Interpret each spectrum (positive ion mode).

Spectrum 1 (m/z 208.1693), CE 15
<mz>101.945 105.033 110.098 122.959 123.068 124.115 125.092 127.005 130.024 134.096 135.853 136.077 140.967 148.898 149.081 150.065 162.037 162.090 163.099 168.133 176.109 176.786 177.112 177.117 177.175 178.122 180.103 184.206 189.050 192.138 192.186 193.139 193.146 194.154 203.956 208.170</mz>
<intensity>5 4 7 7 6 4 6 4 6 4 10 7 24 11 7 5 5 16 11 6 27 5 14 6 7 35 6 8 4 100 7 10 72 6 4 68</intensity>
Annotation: Tentative composition C13H22NO+. A better scan would help confirm this. Estimated probability 0.81. RT = 13.3 min.
Peak assignments: 105.033: C7H5O+; 136.077: C8H10NO+; 178.122: C11H16NO+; 192.138: C12H18NO+; 193.146: C12H19NO+•; 194.154: C12H20NO+; 208.170: C13H22NO+ precursor

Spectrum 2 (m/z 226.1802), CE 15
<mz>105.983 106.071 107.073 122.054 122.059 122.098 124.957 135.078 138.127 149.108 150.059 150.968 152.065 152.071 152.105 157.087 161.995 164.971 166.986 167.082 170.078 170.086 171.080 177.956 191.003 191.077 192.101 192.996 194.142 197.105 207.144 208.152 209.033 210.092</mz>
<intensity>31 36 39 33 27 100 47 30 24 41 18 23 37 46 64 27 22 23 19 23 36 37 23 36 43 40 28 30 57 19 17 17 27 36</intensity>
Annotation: Tentative composition C13H24NO2+. A better scan would help confirm this. Some main peaks are unassigned, so the spectrum may be mixed. RT = 13.3 min

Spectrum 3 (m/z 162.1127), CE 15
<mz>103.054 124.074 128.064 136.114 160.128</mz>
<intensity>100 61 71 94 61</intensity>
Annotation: Tentative composition C7H16NO3+. Some main peaks are unassigned, so the spectrum may be mixed. The spectrum may be mixed. RT = 13.4 min

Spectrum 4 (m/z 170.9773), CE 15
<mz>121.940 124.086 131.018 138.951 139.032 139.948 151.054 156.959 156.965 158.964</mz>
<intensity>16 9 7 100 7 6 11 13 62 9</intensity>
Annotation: Reads as inorganic or metal-containing ion. Estimated probability 0.80. The spectrum may be mixed. RT = 13.4 min

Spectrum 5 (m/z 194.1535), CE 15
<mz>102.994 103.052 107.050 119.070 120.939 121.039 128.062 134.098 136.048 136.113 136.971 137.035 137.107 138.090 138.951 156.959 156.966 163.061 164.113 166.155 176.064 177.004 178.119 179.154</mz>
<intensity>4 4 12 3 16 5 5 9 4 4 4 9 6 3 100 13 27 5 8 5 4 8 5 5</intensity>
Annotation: Small ions: 137.107 C8H13N2+, 134.098 C9H12N+, 107.050 C7H7O+. The spectrum may be mixed. RT = 13.7 min

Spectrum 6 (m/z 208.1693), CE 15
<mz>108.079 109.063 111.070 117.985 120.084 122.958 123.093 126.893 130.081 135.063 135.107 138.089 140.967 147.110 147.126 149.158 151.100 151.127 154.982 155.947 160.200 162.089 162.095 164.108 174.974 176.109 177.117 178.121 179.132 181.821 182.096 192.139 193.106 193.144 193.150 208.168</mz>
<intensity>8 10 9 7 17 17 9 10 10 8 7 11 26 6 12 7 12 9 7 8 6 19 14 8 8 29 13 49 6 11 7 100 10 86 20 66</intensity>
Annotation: Tentative composition C13H22NO+. Some main peaks are unassigned, so the spectrum may be mixed. RT = 13.8 min

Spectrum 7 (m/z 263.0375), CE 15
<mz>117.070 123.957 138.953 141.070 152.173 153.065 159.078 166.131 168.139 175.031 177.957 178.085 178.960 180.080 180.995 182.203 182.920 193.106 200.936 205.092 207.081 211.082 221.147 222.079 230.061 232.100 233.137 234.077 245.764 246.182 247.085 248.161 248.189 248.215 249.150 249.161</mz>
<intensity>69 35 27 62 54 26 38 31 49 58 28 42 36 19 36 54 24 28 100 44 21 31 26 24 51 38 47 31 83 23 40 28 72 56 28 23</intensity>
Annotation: Small ions: 141.070 C11H9+, 117.070 C9H9+. RT = 13.9 min

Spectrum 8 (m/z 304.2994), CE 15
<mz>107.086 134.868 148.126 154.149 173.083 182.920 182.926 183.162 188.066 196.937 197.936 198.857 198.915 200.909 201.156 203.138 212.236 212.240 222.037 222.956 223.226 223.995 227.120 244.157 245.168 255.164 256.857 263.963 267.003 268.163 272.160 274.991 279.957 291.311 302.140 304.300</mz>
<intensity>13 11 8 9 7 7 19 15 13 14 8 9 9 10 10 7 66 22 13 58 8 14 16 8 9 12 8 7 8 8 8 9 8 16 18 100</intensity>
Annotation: Tentative composition C21H38N+. Some main peaks are unassigned, so the spectrum may be mixed. RT = 13.9 min

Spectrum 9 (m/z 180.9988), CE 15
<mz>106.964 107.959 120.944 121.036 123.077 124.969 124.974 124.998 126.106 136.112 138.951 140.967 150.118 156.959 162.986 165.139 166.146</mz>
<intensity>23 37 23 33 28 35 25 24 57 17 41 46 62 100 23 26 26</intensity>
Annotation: Not annotated. The spectrum may be mixed. RT = 14.2 min

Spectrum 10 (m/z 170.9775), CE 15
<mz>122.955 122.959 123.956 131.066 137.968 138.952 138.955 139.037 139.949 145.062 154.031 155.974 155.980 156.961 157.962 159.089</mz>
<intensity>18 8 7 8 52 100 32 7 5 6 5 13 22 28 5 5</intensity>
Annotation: Reads as inorganic or metal-containing ion. Estimated probability 0.80. RT = 14.2 min

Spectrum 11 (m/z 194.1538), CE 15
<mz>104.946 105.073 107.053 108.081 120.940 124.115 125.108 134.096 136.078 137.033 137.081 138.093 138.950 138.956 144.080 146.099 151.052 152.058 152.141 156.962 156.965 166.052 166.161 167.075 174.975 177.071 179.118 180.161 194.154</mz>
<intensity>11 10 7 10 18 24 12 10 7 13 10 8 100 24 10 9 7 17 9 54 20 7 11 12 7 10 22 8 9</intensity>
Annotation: Neutral losses: CO to 166.161. Small ions: 166.161 C11H20N+, 125.108 C7H13N2+, 108.081 C7H10N+. RT = 14.2 min

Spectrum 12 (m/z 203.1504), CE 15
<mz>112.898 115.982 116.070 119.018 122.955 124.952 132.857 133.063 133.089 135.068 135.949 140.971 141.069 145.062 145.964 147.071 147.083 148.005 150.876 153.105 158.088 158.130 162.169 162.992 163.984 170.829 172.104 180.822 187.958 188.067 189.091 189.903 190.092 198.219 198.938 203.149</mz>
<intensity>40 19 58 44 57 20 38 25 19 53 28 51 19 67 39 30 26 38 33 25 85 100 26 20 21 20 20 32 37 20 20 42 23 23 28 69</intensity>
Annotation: Neutral losses: CH3NO to 158.130. Small ions: 116.070 C5H10NO2+. RT = 14.3 min

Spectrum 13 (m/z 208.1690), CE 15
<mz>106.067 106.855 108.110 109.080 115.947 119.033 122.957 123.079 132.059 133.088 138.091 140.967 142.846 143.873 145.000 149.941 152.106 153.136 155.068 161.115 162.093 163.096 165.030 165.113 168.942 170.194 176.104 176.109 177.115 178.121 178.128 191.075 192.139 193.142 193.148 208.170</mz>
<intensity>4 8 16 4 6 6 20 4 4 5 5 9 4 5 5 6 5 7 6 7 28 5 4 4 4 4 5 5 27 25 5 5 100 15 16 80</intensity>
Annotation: Tentative composition C13H22NO+. RT = 14.3 min

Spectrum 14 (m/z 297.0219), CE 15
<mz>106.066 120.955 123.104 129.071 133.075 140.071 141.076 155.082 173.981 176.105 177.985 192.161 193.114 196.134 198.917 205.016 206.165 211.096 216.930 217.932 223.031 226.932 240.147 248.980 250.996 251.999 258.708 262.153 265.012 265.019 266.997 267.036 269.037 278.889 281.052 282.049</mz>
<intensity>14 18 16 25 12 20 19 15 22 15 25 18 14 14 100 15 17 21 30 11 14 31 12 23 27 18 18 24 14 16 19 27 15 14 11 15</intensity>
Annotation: Small ions: 141.076 C5H9N4O+. RT = 14.4 min

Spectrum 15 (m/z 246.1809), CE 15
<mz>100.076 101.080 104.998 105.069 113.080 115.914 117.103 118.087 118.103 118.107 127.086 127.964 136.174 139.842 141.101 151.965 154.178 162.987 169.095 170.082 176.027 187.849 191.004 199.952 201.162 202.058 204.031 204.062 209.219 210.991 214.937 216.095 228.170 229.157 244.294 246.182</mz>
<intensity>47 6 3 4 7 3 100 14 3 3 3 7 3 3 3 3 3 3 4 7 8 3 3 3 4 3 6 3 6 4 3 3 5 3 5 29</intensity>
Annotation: Tentative formulas, best first: C11H24N3O3+, score 0.85. If right, neutral C11H23N3O3, [M+H]+. Assuming C11H24N3O3+: fragments: 228.170 C11H22N3O2+, 118.087 C5H12NO2+, 117.103 C5H13N2O+, 100.076 C5H10NO+. RT = 14.5 min

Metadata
MS platform: Waters SYNAPT G2-S
